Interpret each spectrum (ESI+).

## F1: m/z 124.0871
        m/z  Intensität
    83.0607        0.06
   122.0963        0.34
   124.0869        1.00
Ion formula probably C6H10N3+. Observed at 1097 s.

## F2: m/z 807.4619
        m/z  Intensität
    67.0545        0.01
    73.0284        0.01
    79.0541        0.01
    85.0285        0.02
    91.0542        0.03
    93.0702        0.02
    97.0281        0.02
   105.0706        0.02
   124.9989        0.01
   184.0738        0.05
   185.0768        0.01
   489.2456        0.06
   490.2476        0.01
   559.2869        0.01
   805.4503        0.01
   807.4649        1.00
Low-mass fragments fit 93.0702 C7H9+, 91.0542 C7H7+, 85.0285 C4H5O2+. Possible markers: 91.0542 (benzyl or tropylium). No formula scored well. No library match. Observed at 1102 s.

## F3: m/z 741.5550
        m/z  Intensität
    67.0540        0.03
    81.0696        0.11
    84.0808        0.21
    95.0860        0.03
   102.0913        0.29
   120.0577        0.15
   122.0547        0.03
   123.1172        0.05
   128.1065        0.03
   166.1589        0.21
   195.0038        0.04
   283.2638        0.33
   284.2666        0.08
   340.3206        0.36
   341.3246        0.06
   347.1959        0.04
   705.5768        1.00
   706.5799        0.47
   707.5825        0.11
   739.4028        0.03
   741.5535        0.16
Neutral losses: HCl to 705.5768. Low-mass fragments fit 166.1589 C11H20N+, 84.0808 C5H10N+, 81.0696 C6H9+. Possible markers: 84.0808 (lysine or pipecolate immonium). No formula scored well. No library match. Observed at 1060 s.

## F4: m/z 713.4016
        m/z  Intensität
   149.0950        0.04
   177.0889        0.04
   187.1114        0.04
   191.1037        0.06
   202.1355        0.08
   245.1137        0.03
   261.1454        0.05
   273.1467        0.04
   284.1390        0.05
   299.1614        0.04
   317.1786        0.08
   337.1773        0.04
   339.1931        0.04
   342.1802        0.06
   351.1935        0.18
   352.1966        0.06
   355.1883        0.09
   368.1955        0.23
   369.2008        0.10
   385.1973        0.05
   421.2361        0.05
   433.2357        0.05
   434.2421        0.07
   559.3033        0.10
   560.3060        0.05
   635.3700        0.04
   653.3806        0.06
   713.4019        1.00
Neutral losses: C2H4O2 to 653.3806. Peaks explained: 653.3806 C40H54NaO6+, 559.3033 C33H44NaO6+, 355.1883 C20H28NaO4+, 351.1935 C21H28NaO3+. Ion formula probably C42H58NaO8+. (p = 0.88). Observed at 1070 s.

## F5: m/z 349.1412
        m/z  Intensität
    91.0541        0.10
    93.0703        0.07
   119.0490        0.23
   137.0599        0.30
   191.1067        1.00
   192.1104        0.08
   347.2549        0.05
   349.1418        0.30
Low-mass fragments fit 93.0703 C7H9+, 91.0541 C7H7+. Ranked ion formulas (unconfirmed): C20H22NaO4+ (score 0.19, explains 84%); C17H21N2O6+ (score 0.12, explains 93%). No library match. Observed at 1033 s.

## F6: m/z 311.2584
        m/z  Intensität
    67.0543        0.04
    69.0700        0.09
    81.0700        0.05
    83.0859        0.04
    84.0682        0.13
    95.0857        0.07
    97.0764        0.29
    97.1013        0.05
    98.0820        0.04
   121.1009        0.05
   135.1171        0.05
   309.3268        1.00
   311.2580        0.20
Fragments: 97.1013 C7H13+, 95.0857 C7H11+, 69.0700 C5H9+. Composition C19H35O3+; not identified further. Some main peaks are unassigned, so the spectrum may be mixed. Observed at 1039 s.

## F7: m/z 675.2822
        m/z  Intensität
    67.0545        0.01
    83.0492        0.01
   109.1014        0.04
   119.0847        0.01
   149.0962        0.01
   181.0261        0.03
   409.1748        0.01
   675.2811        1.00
Low-mass fragments fit 109.1014 C8H13+, 67.0545 C5H7+. No formula scored well. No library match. Observed at 1065 s.

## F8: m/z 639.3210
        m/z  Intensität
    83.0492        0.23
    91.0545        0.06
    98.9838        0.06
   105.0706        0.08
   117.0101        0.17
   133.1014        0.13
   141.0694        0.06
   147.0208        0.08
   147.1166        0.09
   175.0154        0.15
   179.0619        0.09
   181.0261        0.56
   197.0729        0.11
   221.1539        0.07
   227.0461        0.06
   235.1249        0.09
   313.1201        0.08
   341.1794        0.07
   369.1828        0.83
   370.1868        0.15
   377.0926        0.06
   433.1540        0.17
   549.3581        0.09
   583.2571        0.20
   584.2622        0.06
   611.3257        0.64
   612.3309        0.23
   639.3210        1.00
Neutral losses: CO to 611.3257, C4H8 to 583.2571. Low-mass fragments fit 147.1166 C11H15+, 133.1014 C10H13+, 83.0492 C5H7O+. No formula scored well. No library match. Observed at 1066 s.

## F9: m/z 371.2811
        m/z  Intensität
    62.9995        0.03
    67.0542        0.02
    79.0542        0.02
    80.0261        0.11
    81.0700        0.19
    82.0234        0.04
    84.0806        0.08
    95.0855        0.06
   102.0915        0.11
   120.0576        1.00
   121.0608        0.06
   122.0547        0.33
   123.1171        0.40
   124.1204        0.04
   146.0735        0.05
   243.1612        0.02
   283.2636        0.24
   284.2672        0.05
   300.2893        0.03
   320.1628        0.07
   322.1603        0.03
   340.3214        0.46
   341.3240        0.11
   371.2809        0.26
Low-mass fragments fit 123.1171 C9H15+, 84.0806 C5H10N+, 81.0700 C6H9+. No formula scored well. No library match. Observed at 1057 s.

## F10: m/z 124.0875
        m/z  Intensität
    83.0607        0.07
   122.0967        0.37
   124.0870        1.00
Ion formula probably C6H10N3+. Observed at 1135 s.

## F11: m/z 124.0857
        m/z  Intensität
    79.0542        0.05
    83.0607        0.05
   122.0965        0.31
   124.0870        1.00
Ion C6H10N3+, likely [M+H]+ of C6H9N3; structure open. Observed at 1111 s.

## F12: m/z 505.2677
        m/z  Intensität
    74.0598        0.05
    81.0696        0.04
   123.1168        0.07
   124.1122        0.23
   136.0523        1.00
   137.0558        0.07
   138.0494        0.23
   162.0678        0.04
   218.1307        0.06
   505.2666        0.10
Low-mass fragments fit 124.1122 C8H14N+, 123.1168 C9H15+. No formula scored well. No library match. Observed at 1090 s.

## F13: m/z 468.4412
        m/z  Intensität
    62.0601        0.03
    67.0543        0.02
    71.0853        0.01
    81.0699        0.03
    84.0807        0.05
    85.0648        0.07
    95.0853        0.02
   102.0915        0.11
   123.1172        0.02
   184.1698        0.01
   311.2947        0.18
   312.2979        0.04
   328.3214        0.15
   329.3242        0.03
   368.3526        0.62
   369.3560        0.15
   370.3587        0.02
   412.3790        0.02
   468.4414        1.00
Main product ions: 368.3526 C23H46NO2+, 311.2947 C20H39O2+. [M+H]+ of C29H57NO3; a weak lead is CCCCCCCCCCCCCCCCCC(=O)OCCN1C(C)(C)CC(O)CC1(C)C or something close to it. (p = 0.69). Observed at 1120 s.
Possible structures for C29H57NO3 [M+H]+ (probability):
CCCCCCCCCCCCCCCCCC(=O)OCCN1C(C)(C)CC(O)CC1(C)C 69%
none of these 31%

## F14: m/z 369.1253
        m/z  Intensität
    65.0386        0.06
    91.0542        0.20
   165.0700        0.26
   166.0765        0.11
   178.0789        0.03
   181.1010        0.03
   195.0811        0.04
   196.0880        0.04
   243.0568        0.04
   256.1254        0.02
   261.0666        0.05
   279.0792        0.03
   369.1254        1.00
Fragments: 165.0700 C13H9+, 91.0542 C7H7+, 65.0386 C5H5+. Ion C21H22O4P+, likely [M+H]+ of C21H21O4P; structure open. (p = 0.95). Observed at 1029 s.
Possible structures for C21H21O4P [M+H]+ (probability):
Tris(4-methylphenyl) phosphate, Cc1ccc(OP(=O)(Oc2ccc(C)cc2)Oc2ccc(C)cc2)cc1 23%
Tri-o-tolyl phosphate, Cc1ccccc1OP(=O)(Oc1ccccc1C)Oc1ccccc1C 16%
Tri-m-Tolyl Phosphate, Cc1cccc(OP(=O)(Oc2cccc(C)c2)Oc2cccc(C)c2)c1 16%
none of these 45%

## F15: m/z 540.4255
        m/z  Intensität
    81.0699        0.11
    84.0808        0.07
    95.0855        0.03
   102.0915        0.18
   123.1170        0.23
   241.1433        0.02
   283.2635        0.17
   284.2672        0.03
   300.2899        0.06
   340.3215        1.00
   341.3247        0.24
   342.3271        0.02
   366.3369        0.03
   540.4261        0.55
Assigned ions: 340.3215 C21H42NO2+, 123.1170 C9H15+, 102.0915 C5H12NO+. Ion C31H58NO6+, likely [M+H]+ of C31H57NO6; structure open. Likely class: Fatty Acyls. (p = 0.80). Observed at 1043 s.
Possible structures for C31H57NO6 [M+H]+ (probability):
CCCCCCCCCCCCCCCC(=O)OCCN1C(C)(C)CC(OC(=O)CCC(=O)O)CC1(C)C (in silico) 23%
none of these 77%

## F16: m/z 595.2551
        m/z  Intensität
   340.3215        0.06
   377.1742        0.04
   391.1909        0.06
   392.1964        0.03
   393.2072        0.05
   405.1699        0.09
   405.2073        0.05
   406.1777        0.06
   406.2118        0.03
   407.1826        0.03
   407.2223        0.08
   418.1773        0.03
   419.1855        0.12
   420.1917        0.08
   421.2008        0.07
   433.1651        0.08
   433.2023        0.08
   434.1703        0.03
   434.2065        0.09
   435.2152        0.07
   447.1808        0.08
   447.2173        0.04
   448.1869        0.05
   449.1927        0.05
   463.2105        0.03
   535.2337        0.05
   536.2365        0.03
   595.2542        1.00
Neutral losses: C2H4O2 to 535.2337, C6H10O5 to 433.2023. Ion formula probably C34H35N4O6+. (p = 0.51). Observed at 1082 s.
Possible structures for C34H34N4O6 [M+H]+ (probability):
COC(=O)CCC1=C(C)c2cc3[nH]c(cc4nc(cc5[nH]c(cc1n2)c(CCC(=O)OC)c5C)C(C=O)=C4C)c(C=O)c3C 19%
none of these 81%

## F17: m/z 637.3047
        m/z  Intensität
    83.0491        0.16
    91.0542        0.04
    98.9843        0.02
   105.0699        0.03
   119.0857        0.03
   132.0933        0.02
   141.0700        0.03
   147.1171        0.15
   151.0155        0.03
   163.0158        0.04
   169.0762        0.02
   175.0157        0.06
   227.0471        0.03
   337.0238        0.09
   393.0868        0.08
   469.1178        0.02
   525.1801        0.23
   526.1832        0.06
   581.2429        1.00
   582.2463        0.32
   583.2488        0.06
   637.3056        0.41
Neutral losses: C4H8 to 581.2429. Peaks explained: 581.2429 C29H43O8P2+, 525.1801 C25H35O8P2+, 147.1171 C11H15+, 83.0491 C5H7O+. Ion formula probably C33H51O8P2+. (p = 0.70). Observed at 1122 s.

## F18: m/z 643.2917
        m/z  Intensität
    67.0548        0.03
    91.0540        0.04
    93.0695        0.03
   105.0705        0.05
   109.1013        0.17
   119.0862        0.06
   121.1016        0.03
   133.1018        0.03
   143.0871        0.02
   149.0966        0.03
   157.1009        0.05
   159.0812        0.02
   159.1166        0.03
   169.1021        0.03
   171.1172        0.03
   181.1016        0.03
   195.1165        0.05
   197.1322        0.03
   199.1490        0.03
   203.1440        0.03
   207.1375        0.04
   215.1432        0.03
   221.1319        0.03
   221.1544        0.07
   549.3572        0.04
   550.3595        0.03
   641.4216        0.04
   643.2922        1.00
Low-mass fragments fit 119.0862 C9H11+, 109.1013 C8H13+, 105.0705 C8H9+. Ranked ion formulas (unconfirmed): C38H43O9+ (score 0.39, explains 86%). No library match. Observed at 1138 s.

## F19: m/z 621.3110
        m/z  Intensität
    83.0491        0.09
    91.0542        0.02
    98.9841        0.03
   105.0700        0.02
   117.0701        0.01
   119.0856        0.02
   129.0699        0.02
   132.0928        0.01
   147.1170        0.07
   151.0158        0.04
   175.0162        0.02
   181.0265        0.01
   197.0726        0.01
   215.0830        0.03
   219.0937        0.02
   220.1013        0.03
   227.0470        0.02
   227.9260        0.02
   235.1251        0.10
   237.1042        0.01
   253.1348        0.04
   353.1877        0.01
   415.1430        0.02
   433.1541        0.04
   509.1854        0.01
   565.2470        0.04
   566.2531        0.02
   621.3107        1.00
Neutral losses: C4H8 to 565.2470. Low-mass fragments fit 147.1170 C11H15+, 129.0699 C10H9+, 105.0700 C8H9+. No formula scored well. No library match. Observed at 1136 s.

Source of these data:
Organism: Pseudo-nitzschia multistriata
Acquired on: Bruker Daltonics maXis series
Preparation in this study: Cells filtered, lyophilized, sequentially extracted with dichloromethane, dichloromethane:methanol 1:1 and methanol; C18 UPLC, water/acetonitrile with formic acid, positive ESI, Bruker maXis QToF data-dependent MS/MS.
Medium: artificial sea water
Material: cell pellet endo-metabolites
Title: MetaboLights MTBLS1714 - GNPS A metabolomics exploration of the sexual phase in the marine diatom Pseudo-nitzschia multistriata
Keywords: GNPS Metabolomics MetaboLights
